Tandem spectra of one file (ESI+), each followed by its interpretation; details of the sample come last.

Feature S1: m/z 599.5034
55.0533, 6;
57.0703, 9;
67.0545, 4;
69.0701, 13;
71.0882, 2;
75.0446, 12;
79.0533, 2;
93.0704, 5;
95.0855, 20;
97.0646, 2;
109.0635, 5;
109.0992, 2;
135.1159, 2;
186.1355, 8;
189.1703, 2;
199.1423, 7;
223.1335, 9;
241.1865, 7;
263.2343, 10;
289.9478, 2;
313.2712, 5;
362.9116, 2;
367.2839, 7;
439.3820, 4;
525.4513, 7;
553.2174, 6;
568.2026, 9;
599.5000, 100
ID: Low-mass fragments fit 135.1159 C10H15+, 95.0855 C7H11+, 93.0704 C7H9+, 79.0533 C6H7+, 75.0446 C3H7O2+, 69.0701 C5H9+, 67.0545 C5H7+, 57.0703 C4H9+, 55.0533 C4H7+.

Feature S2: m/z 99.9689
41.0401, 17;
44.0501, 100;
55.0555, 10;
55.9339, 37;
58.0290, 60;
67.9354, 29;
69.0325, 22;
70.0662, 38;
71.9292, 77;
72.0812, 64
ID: No confident match or formula.

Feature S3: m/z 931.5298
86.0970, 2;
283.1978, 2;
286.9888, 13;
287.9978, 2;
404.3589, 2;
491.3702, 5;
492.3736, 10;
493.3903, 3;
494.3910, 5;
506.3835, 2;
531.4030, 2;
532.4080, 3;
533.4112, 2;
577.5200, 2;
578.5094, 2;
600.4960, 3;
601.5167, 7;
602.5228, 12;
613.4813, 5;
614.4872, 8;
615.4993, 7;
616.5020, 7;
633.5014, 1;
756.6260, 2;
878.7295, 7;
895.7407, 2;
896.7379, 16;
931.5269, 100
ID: Low-mass fragments fit 86.0970 C5H12N+.

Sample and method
Source: Homo sapiens
Acquired on: 6545 Q-TOF LC/MS
Study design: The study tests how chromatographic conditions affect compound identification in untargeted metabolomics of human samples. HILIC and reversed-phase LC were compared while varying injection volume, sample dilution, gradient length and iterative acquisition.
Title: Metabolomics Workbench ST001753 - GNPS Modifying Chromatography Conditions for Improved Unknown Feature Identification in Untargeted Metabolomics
